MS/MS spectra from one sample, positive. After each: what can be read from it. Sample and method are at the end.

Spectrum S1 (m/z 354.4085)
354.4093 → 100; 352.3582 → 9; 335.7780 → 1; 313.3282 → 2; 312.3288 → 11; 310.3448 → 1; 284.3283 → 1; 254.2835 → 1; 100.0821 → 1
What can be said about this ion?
Tentative composition C24H52N+. A better scan would help confirm this. tR 9.0 min.

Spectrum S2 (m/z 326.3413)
326.3416 → 100 [C21H44NO+ (precursor)]; 324.3277 → 4; 308.3299 → 2; 296.3354 → 1; 283.3203 → 2; 282.3153 → 14 [C19H40N+]; 279.2292 → 1; 279.0825 → 1; 264.2671 → 1; 245.1557 → 1; 242.2476 → 1 [C15H32NO+]; 214.1395 → 1; 184.1046 → 1; 166.1642 → 1; 165.0940 → 1; 120.0843 → 1; 116.9758 → 1; 113.1247 → 1; 112.1180 → 1; 97.1064 → 1; 96.0888 → 1
Which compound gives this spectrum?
Tentative composition C21H44NO+. A better scan would help confirm this. (p = 0.82). tR 9.1 min.

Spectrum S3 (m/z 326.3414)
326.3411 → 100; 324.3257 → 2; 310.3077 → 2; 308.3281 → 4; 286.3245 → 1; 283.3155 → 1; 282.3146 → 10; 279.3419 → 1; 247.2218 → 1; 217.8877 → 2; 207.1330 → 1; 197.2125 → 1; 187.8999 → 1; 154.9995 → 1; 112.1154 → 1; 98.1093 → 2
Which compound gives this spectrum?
Tentative composition C21H44NO+. tR 9.1 min.

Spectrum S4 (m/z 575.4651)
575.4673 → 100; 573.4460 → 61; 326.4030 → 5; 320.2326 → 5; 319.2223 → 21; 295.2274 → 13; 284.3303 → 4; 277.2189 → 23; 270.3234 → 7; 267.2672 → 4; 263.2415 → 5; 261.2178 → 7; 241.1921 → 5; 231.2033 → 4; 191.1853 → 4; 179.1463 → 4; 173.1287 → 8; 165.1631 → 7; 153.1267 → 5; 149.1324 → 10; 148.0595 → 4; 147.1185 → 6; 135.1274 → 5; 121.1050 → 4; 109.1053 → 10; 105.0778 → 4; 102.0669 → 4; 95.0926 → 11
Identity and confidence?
Tentative composition C36H63O5+. tR 9.1 min.

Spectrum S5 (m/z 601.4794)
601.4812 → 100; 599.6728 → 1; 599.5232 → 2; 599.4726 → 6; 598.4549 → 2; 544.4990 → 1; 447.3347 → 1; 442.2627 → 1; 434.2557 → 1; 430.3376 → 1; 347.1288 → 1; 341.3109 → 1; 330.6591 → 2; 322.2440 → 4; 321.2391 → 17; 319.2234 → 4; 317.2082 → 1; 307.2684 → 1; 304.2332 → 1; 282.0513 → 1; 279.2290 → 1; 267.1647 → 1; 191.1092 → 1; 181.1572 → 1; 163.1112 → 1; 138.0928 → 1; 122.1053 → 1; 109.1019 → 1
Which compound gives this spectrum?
Tentative composition C36H66NaO5+. A better scan would help confirm this. tR 9.1 min.

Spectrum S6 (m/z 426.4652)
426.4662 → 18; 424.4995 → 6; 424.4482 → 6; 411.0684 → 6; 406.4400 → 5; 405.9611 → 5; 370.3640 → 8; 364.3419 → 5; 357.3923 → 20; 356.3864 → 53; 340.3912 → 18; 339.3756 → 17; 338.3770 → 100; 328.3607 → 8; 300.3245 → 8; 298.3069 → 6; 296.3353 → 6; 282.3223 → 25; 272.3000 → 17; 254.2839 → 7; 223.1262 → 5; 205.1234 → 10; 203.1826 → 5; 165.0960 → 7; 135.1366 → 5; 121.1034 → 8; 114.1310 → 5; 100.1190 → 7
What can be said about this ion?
Tentative composition C28H60NO+. tR 9.1 min.

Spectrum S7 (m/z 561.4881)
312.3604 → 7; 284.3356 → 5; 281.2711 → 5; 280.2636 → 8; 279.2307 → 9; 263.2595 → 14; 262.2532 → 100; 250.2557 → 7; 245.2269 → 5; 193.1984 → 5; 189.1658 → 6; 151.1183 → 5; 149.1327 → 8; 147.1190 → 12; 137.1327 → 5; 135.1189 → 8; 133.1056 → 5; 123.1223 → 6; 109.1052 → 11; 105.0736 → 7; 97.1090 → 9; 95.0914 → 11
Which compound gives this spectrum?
Tentative composition C36H65O4+. This spectrum alone may not be enough to confirm it. Some main peaks are unassigned, so the spectrum may be mixed. tR 9.1 min.

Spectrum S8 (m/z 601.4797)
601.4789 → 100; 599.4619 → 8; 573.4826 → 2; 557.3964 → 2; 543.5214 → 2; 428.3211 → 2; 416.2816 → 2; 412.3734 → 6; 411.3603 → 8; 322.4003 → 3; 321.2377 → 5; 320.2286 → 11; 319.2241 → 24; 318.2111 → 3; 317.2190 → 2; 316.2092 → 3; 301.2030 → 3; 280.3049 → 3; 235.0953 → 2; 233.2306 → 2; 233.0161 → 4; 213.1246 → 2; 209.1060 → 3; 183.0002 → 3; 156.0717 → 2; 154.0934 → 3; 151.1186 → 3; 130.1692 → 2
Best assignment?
Tentative composition C36H66NaO5+. A better scan would help confirm this. tR 9.2 min.

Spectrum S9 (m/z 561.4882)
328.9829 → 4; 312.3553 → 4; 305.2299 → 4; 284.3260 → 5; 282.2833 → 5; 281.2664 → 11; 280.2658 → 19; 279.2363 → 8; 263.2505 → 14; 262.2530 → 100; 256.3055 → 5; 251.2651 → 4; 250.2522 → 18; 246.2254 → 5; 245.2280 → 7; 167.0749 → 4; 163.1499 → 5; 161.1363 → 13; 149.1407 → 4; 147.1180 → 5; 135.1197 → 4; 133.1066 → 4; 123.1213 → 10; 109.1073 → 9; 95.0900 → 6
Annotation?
Low-mass fragments fit 163.1499 C12H19+, 147.1180 C11H15+. tR 9.2 min.

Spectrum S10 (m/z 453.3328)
453.3335 → 5 [C28H46NaO3+ (precursor)]; 301.3330 → 8; 300.3253 → 53; 205.0470 → 5; 188.0424 → 15; 187.0379 → 100 [C9H8NaO3+]
What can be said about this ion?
Tentative composition C28H46NaO3+. Another ion of the same compound would help confirm this. (p = 0.70). tR 9.2 min.

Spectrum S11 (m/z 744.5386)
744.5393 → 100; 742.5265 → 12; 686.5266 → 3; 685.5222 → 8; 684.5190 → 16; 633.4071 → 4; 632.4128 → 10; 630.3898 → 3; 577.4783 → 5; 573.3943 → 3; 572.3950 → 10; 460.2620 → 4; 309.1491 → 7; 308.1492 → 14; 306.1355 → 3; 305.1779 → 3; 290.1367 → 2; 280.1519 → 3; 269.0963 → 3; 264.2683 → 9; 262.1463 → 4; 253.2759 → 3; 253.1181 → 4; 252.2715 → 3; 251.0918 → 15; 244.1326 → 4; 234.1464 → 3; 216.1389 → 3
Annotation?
Neutral losses: C2H4O2 to 684.5190. tR 9.4 min.

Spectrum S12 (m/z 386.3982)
386.3941 → 4; 368.3873 → 17; 338.3769 → 6; 301.3304 → 12; 300.3260 → 100 [C19H42NO+]; 285.3342 → 17; 284.3309 → 95 [C19H42N+]; 283.3199 → 14; 282.3156 → 79 [C19H40N+]
Identity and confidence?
Ion C24H52NO2+, likely [M+H]+ of C24H51NO2; structure open. (p = 0.72). tR 9.4 min.

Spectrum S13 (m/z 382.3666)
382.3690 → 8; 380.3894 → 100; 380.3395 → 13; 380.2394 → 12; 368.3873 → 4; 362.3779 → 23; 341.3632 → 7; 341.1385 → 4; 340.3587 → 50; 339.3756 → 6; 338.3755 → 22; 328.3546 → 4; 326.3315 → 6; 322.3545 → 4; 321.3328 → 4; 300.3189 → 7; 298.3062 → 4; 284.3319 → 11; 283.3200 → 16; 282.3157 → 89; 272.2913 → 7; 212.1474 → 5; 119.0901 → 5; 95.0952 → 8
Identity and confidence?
The ion is C24H48NO2+. A better scan would help confirm this. tR 9.4 min.

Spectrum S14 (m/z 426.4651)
424.4851 → 7; 424.4319 → 7; 424.2319 → 7; 397.4151 → 7; 387.9364 → 6; 382.4286 → 14; 368.3891 → 10 [C24H50NO+]; 357.3924 → 28; 356.3887 → 54 [C23H50NO+]; 352.3977 → 19 [C24H50N+]; 341.4015 → 8; 340.3989 → 14; 340.3533 → 6; 339.3806 → 27; 338.3780 → 100 [C23H48N+]; 312.3558 → 6; 310.3504 → 9 [C21H44N+]; 310.2803 → 6; 300.2921 → 8; 294.1589 → 9; 285.2969 → 6; 282.3176 → 10 [C19H40N+]; 272.2978 → 6 [C17H38NO+]; 254.2855 → 11 [C17H36N+]; 253.1951 → 5; 174.1010 → 6; 156.1664 → 6; 100.0839 → 12
Annotation?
Tentative composition C28H60NO+. (p = 0.61). tR 9.4 min.

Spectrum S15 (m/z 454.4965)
452.5208 → 10; 301.3294 → 17; 300.3262 → 100 [C19H42NO+]; 282.3166 → 5 [C19H40N+]
Which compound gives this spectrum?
Tentative composition C30H64NO+. (p = 0.81). tR 9.5 min.

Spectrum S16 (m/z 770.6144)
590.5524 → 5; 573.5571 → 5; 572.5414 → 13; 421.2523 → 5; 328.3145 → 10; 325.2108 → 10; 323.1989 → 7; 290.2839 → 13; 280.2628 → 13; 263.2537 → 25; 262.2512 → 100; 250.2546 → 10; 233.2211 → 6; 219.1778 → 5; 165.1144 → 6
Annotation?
The ion is C44H84NO9+. tR 9.6 min.

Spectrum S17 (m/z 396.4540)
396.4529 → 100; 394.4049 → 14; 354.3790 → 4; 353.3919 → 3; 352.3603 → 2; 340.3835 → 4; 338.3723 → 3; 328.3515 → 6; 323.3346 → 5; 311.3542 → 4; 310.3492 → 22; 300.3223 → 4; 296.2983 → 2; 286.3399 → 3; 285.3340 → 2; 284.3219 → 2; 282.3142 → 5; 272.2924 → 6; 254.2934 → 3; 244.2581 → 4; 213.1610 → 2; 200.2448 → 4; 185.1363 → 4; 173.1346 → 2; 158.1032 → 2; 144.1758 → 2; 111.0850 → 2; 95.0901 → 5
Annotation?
Low-mass fragments fit 173.1346 C13H17+, 144.1758 C9H22N+. tR 9.6 min.

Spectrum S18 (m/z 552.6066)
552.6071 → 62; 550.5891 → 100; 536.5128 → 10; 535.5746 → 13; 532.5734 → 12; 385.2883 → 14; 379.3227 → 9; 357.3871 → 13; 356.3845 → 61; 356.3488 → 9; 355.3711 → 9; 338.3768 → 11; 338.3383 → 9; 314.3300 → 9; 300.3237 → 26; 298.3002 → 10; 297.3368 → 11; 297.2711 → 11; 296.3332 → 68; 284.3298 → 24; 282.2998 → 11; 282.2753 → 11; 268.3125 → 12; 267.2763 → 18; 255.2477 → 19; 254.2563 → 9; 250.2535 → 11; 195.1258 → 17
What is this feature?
Tentative composition C37H78NO+. tR 9.7 min.

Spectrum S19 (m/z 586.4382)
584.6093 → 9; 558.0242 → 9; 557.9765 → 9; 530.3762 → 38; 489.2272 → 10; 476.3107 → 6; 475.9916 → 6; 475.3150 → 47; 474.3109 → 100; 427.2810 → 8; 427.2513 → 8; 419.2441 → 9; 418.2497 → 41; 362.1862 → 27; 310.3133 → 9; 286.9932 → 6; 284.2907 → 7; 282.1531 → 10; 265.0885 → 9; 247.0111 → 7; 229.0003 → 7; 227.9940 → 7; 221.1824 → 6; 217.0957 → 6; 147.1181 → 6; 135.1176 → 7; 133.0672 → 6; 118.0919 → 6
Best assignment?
Tentative composition C36H61NO3P+. A better scan would help confirm this. tR 9.7 min.

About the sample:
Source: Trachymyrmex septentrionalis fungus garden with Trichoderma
MS platform: impact
Material: fungus garden
Extract: dichloromethane-methanol 2:1
Treatment: Trichoderma sp. JKS1884
Data set: Trachymyrmex septentrionalis fungus garden colonized with Trichoderma sp JKS1879 JKS1921 and JKS1884
